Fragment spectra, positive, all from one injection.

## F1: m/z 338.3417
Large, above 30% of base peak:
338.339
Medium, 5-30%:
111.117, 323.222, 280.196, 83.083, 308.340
Composition C22H44NO+; not identified further. RT 6.5 min.

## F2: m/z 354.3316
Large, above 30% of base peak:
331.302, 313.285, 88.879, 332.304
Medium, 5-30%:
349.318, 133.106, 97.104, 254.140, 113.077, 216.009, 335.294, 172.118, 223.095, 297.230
No confident formula. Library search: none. RT 6.7 min.

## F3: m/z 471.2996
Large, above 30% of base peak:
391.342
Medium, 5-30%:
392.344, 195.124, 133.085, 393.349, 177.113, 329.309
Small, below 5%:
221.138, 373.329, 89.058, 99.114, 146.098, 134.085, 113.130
Ion formula probably C22H47O8S+. A better scan would help confirm this. Confidence 0.71. RT 6.7 min.
Structure candidates for C22H46O8S [M+H]+, most likely first: CCCCCCCCCCCCCCOCCOCCOCCOCCOS(=O)(=O)O, p=27% | CCCCCCCCCCCCOCCOCCOCCOCC(CC)OS(=O)(=O)O, p=9% | CCCCCCCCCCOCCCOCCCOCCCOCCCOS(=O)(=O)O, p=4% | not listed, p=60%
Peak formulas, by exact mass: 133.085 C6H13O3+ | 221.138 C10H21O5+ | 373.329 C22H45O4+ (loss of H2O4S) | 391.342 C22H47O5+ (loss of SO3)

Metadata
Species: Homo sapiens
Acquired on: maXis
Preparation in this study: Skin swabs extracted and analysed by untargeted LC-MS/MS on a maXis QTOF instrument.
Clinical group: psoriasis
Material: skin swab
Title: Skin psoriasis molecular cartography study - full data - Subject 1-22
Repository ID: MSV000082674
